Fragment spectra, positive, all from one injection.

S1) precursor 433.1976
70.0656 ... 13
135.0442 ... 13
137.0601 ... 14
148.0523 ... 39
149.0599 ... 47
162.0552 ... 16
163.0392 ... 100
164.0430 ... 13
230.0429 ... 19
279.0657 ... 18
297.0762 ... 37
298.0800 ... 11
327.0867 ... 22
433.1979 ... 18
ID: Fragments with one fitting formula: 137.0601 C8H9O2+, 70.0656 C4H8N+. No confident formula. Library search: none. It comes off at 1.8 min.

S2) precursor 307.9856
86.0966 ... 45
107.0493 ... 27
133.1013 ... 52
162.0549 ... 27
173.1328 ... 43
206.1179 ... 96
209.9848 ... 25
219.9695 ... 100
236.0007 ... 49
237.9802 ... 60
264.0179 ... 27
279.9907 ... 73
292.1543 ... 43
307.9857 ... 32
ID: Reads as metal adduct ion. (p = 0.55). It comes off at 1.8 min.

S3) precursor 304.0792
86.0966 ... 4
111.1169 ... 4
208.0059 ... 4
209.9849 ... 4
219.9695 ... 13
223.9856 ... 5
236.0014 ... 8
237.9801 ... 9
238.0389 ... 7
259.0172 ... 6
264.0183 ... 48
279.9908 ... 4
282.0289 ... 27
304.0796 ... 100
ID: Fragments with one fitting formula: 86.0966 C5H12N+. No confident formula. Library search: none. It comes off at 1.9 min.

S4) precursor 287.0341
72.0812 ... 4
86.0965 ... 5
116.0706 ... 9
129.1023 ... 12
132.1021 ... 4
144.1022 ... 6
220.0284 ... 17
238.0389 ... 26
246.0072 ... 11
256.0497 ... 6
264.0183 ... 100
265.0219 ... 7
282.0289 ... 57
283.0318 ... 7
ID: Fragments with one fitting formula: 86.0965 C5H12N+. No confident formula. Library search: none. It comes off at 1.9 min.

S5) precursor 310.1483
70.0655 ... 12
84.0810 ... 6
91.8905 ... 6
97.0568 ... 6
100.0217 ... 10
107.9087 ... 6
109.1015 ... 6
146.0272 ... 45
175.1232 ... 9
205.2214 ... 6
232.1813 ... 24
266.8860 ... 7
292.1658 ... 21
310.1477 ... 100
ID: Ion formula probably C15H21N2O5+. The selected precursor is its M+1 isotope peak. It comes off at 2.0 min.

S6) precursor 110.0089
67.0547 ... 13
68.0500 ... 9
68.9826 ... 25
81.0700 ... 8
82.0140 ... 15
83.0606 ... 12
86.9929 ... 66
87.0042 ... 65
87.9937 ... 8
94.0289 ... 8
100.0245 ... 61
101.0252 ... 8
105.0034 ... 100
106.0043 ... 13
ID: Reads as magnesium adduct ion (MgC3H4NO2+). (p = 0.96). It comes off at 2.0 min.

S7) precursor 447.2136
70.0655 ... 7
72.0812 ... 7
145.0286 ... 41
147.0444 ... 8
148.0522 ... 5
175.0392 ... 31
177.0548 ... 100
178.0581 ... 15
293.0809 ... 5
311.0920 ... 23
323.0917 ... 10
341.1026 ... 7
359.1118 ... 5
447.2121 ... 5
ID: Fragments with one fitting formula: 72.0812 C4H10N+, 70.0655 C4H8N+. Ranked ion formulas (unconfirmed): C23H31N2O7+ 0.22. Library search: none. It comes off at 2.0 min.

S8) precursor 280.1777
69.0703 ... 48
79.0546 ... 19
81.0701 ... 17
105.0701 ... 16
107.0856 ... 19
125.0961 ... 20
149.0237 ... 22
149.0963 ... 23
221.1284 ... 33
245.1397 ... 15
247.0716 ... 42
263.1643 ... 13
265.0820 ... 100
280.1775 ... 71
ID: Neutral losses: H2O + NH3 to 245.1397. Fragments with one fitting formula: 107.0856 C8H11+, 105.0701 C8H9+, 81.0701 C6H9+, 79.0546 C6H7+, 69.0703 C5H9+. No confident formula. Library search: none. It comes off at 2.0 min.

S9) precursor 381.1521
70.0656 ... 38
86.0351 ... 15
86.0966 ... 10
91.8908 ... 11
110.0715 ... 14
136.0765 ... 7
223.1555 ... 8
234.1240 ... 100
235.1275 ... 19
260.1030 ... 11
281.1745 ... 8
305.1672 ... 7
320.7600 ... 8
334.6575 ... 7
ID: Fragments with one fitting formula: 110.0715 C5H8N3+, 86.0966 C5H12N+, 70.0656 C4H8N+. Possible markers: 70.0656 (proline immonium). Ranked ion formulas (unconfirmed): C15H21N6O6+ 0.50. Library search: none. It comes off at 2.0 min.

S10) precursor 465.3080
72.0448 ... 3
72.0812 ... 5 = C4H10N+
99.0918 ... 3
100.0758 ... 100 = C5H10NO+
101.0793 ... 5
112.0759 ... 4 = C6H10NO+
130.0865 ... 35 = C6H12NO2+
171.1494 ... 25 = C9H19N2O+
172.1532 ... 3
201.1599 ... 12 = C10H21N2O2+
220.1341 ... 7 = C13H18NO2+
317.2550 ... 5 = C15H33N4O3+
349.2131 ... 3
465.3077 ... 38 = C24H41N4O5+ (precursor)
ID: Likely formula C24H40N4O5 ([M+H]+, ion C24H41N4O5+). (p = 0.74). It comes off at 2.0 min.
Ranked candidates for C24H40N4O5 [M+H]+: CC(=O)NCCCNCCCCN(CCCNC(=O)C(C)O)C(=O)CCc1ccc(O)cc1 (in silico) 0.11; something else 0.89

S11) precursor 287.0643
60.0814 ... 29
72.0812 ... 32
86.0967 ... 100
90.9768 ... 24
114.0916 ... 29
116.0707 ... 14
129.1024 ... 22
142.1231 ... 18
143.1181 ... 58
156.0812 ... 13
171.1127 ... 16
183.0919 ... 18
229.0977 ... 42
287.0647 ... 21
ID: Ion formula probably C12H12N2NaO5+. This ion alone may not settle the call. It comes off at 2.0 min.

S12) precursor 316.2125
62.0606 ... 5 = C2H8NO+
81.0702 ... 6 = C6H9+
84.0810 ... 5 = C5H10N+
85.0286 ... 6 = C4H5O2+
102.0915 ... 100 = C5H12NO+
103.0947 ... 5
123.1170 ... 20 = C9H15+
137.0599 ... 4
149.0600 ... 18 = C9H9O2+
150.0633 ... 12
159.1130 ... 18
173.1289 ... 6
187.1077 ... 4
316.2123 ... 39 = C16H30NO5+ (precursor)
ID: Likely formula C16H29NO5 ([M+H]+, ion C16H30NO5+). This scan alone may not settle the call. (p = 0.78). It comes off at 2.0 min.

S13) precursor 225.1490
58.0657 ... 29
79.0546 ... 32 = C6H7+
90.9768 ... 42
93.0701 ... 81 = C7H9+
107.0857 ... 48 = C8H11+
119.0857 ... 49 = C9H11+
121.0649 ... 51 = C8H9O+
121.1015 ... 30 = C9H13+
155.0705 ... 56 = C8H11O3+
161.1327 ... 100 = C12H17+
165.0549 ... 86
189.1277 ... 26 = C13H17O+
207.1382 ... 47 = C13H19O2+
225.1493 ... 34 = C13H21O3+ (precursor)
ID: Likely formula C13H20O3 ([M+H]+, ion C13H21O3+). (p = 0.84). It comes off at 2.0 min.

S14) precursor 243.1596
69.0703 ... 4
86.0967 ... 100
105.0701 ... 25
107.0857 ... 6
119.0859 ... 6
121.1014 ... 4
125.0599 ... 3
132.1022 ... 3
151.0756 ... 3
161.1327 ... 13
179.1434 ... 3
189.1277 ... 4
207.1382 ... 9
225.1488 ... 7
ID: Fragments with one fitting formula: 107.0857 C8H11+, 86.0967 C5H12N+. Possible markers: 86.0967 (leucine or isoleucine immonium). No confident formula. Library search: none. It comes off at 2.0 min.

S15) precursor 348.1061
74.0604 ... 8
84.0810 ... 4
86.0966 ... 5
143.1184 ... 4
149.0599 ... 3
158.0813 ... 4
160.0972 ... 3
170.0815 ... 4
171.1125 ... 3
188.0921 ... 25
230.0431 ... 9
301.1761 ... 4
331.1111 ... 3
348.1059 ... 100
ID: Fragments with one fitting formula: 170.0815 C8H12NO3+, 160.0972 C7H14NO3+, 158.0813 C7H12NO3+, 143.1184 C7H15N2O+, 86.0966 C5H12N+, 84.0810 C5H10N+, 74.0604 C3H8NO+. Possible markers: 86.0966 (leucine or isoleucine immonium), 84.0810 (lysine or pipecolate immonium). Ranked ion formulas (unconfirmed): C10H23NO10P+ 0.27; C12H23KNO8+ 0.15; C15H19NNaO7+ 0.14. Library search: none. It comes off at 2.0 min.

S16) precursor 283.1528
70.0656 ... 9
89.0599 ... 14 = C4H9O2+
105.0337 ... 16 = C7H5O+
116.0710 ... 11
121.0650 ... 100 = C8H9O+
122.0684 ... 12
130.0652 ... 26
133.0861 ... 10 = C6H13O3+
163.0756 ... 38 = C10H11O2+
220.0974 ... 60
221.0998 ... 13
238.1078 ... 43
265.1426 ... 9
283.1519 ... 39 = C13H24NaO5+ (precursor)
ID: Ion formula probably C13H24NaO5+. This scan alone may not settle the call. (p = 0.74). It comes off at 2.0 min.

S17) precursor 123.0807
67.0546 ... 5 = C5H7+
79.0182 ... 10 = C5H3O+
79.0546 ... 16 = C6H7+
80.0498 ... 5
81.0701 ... 8 = C6H9+
89.0599 ... 8
91.8920 ... 5
95.0492 ... 3 = C6H7O+
95.0857 ... 6 = C7H11+
96.0444 ... 13
100.0245 ... 6
105.0702 ... 3 = C8H9+
112.0393 ... 4
123.0806 ... 100 = C8H11O+ (precursor)
ID: Likely formula C8H10O ([M+H]+, ion C8H11O+). (p = 0.80). It comes off at 2.0 min.
Ranked candidates for C8H10O [M+H]+: 2-Phenylethanol, OCCc1ccccc1 0.11; 1-Phenylethanol, CC(O)c1ccccc1 0.05; 2-Ethylphenol, CCc1ccccc1O 0.05; something else 0.79

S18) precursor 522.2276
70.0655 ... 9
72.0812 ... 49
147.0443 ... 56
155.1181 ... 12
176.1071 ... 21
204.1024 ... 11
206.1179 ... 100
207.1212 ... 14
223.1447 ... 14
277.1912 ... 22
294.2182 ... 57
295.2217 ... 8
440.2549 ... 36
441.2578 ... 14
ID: Fragments with one fitting formula: 155.1181 C8H15N2O+, 72.0812 C4H10N+, 70.0655 C4H8N+. Ranked ion formulas (unconfirmed): C25H36N3O7S+ 0.43. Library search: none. It comes off at 2.0 min.

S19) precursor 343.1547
70.0656 ... 5
72.0811 ... 4
84.0810 ... 4
86.0966 ... 6
89.0598 ... 17
105.0337 ... 72 = C7H5O+
106.0370 ... 5
116.0706 ... 11
118.0862 ... 2
123.0807 ... 2
133.0860 ... 10
163.0756 ... 100 = C10H11O2+
164.0790 ... 13
327.2018 ... 5
ID: Tentatively Di(propylene glycol) dibenzoate, CC(COCC(C)OC(=O)c1ccccc1)OC(=O)c1ccccc1 (C20H22O5, [M+H]+). Likely class: Benzene and substituted derivatives. (p = 0.58). It comes off at 2.0 min.
Ranked candidates for C20H22O5 [M+H]+: Di(propylene glycol) dibenzoate, CC(COCC(C)OC(=O)c1ccccc1)OC(=O)c1ccccc1 0.58; 2-(2-benzoyloxypropoxy)propyl benzoate, CC(COC(=O)c1ccccc1)OCC(C)OC(=O)c1ccccc1 0.11; 3-(3-benzoyloxypropoxy)propyl benzoate, O=C(OCCCOCCCOC(=O)c1ccccc1)c1ccccc1 0.10; 2-(1-benzoyloxypropan-2-yloxy)propyl benzoate, CC(COC(=O)c1ccccc1)OC(C)COC(=O)c1ccccc1 0.09; something else 0.12

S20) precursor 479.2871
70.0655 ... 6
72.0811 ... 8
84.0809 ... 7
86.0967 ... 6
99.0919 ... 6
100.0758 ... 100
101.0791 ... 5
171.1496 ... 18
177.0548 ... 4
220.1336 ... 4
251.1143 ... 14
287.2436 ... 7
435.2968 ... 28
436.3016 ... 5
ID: Neutral losses: CO2 to 435.2968. Fragments with one fitting formula: 171.1496 C9H19N2O+, 100.0758 C5H10NO+, 99.0919 C5H11N2+, 86.0967 C5H12N+, 84.0809 C5H10N+, 72.0811 C4H10N+, 70.0655 C4H8N+. Ranked ion formulas (unconfirmed): C24H39N4O6+ 0.18. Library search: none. It comes off at 2.1 min.

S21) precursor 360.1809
70.0654 ... 2
72.0811 ... 4
84.0810 ... 8
86.0966 ... 9
87.0442 ... 4
91.8909 ... 2
105.0336 ... 41 = C7H5O+
106.0369 ... 2
116.0708 ... 2
163.0756 ... 100 = C10H11O2+
164.0789 ... 11
316.1655 ... 2
ID: Tentatively Di(propylene glycol) dibenzoate, CC(COCC(C)OC(=O)c1ccccc1)OC(=O)c1ccccc1 (C20H22O5, [M+NH4]+). Likely class: Benzene and substituted derivatives. (p = 0.61). It comes off at 2.1 min.
Ranked candidates for C20H22O5 [M+NH4]+: Di(propylene glycol) dibenzoate, CC(COCC(C)OC(=O)c1ccccc1)OC(=O)c1ccccc1 0.61; 2-(2-benzoyloxypropoxy)propyl benzoate, CC(COC(=O)c1ccccc1)OCC(C)OC(=O)c1ccccc1 0.14; 2-(1-benzoyloxypropan-2-yloxy)propyl benzoate, CC(COC(=O)c1ccccc1)OC(C)COC(=O)c1ccccc1 0.06; 3-(3-benzoyloxypropoxy)propyl benzoate, O=C(OCCCOCCCOC(=O)c1ccccc1)c1ccccc1 0.04; something else 0.15

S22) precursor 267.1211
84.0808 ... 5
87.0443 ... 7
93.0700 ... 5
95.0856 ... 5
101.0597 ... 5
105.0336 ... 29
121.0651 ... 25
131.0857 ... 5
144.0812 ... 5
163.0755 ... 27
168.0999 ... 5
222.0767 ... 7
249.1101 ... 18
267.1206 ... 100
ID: Neutral losses: H2O to 249.1101. Fragments with one fitting formula: 144.0812 C10H10N+, 131.0857 C10H11+, 121.0651 C8H9O+, 101.0597 C5H9O2+, 95.0856 C7H11+, 93.0700 C7H9+, 87.0443 C4H7O2+, 84.0808 C5H10N+. Possible markers: 84.0808 (lysine or pipecolate immonium). No confident formula. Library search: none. It comes off at 2.1 min.

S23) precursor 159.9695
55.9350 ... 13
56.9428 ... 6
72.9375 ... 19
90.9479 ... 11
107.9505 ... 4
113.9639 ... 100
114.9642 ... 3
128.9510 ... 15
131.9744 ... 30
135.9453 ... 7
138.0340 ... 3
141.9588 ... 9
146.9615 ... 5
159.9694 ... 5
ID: Reads as inorganic or metal-containing ion. (p = 0.80). It comes off at 2.1 min.

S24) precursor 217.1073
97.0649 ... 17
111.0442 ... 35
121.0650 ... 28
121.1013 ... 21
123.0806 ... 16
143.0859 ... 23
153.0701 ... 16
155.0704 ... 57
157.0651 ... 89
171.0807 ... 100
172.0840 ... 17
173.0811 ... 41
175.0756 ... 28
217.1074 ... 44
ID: Composition C10H17O5+; not identified further. This scan alone may not settle the call. It comes off at 2.1 min.

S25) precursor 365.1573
121.0650 ... 15 = C8H9O+
132.0446 ... 9 = C8H6NO+
244.1085 ... 7 = C13H14N3O2+
246.1128 ... 7
330.1202 ... 100 = C15H16N5O4+
331.1236 ... 16
348.1308 ... 70 = C15H18N5O5+
349.1341 ... 11
ID: Ion formula probably C15H21N6O5+. (p = 0.71). It comes off at 2.1 min.

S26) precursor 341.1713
86.0966 ... 14 = C5H12N+
102.0553 ... 8 = C4H8NO2+
105.0337 ... 56 = C7H5O+
108.0446 ... 31 = C6H6NO+
122.0603 ... 9 = C7H8NO+
126.0552 ... 62 = C6H8NO2+
138.0552 ... 15 = C7H8NO2+
163.0756 ... 100 = C10H11O2+
166.0500 ... 36 = C8H8NO3+
170.1180 ... 9 = C9H16NO2+
251.1399 ... 8 = C13H19N2O3+
297.1450 ... 52 = C14H21N2O5+
298.1488 ... 9
341.1719 ... 91 = C16H25N2O6+ (precursor)
ID: Ion formula probably C16H25N2O6+. (p = 0.50). It comes off at 2.1 min.

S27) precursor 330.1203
72.0812 ... 2
86.0966 ... 16
105.0336 ... 6 = C7H5O+
105.0575 ... 6
120.0445 ... 4
123.0443 ... 2
132.0446 ... 66 = C8H6NO+
133.0480 ... 6
137.0473 ... 4
149.0600 ... 100 = C9H9O2+
244.1085 ... 26 = C13H14N3O2+
245.1123 ... 4
313.0933 ... 2
330.1201 ... 69 = C15H16N5O4+ (precursor)
ID: Ion formula probably C15H16N5O4+. (p = 0.70). It comes off at 2.1 min.

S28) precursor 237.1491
59.0497 ... 19 = C3H7O+
79.0545 ... 21 = C6H7+
105.0336 ... 59 = C7H5O+
107.0857 ... 24 = C8H11+
117.0701 ... 16 = C9H9+
121.0649 ... 43 = C8H9O+
135.0807 ... 36 = C9H11O+
149.0600 ... 43 = C9H9O2+
163.0756 ... 57 = C10H11O2+
175.1231 ... 34
201.1277 ... 16 = C14H17O+
219.1386 ... 20 = C14H19O2+
221.1288 ... 100
237.1487 ... 59 = C14H21O3+ (precursor)
ID: Likely formula C14H20O3 ([M+H]+, ion C14H21O3+). (p = 0.83). It comes off at 2.1 min.

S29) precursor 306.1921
70.0655 ... 74 = C4H8N+
84.0810 ... 30 = C5H10N+
113.0712 ... 39
116.0706 ... 22 = C5H10NO2+
132.0657 ... 24 = C5H10NO3+
210.1490 ... 34 = C12H20NO2+
228.1600 ... 57 = C12H22NO3+
234.1241 ... 100
235.1332 ... 21 = C14H19O3+
245.0921 ... 25
246.1703 ... 50 = C12H24NO4+
252.1594 ... 35 = C14H22NO3+
270.1700 ... 19 = C14H24NO4+
306.1920 ... 99 = C14H28NO6+ (precursor)
ID: Likely formula C14H27NO6 ([M+H]+, ion C14H28NO6+). This scan alone may not settle the call. (p = 0.75). It comes off at 2.1 min.

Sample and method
Source: Mus musculus
MS platform: Q Exactive
Method: C18 positive mode DDA Q Exactive
Material: feces
Project: Maternal Infant Mouse Antibiotics
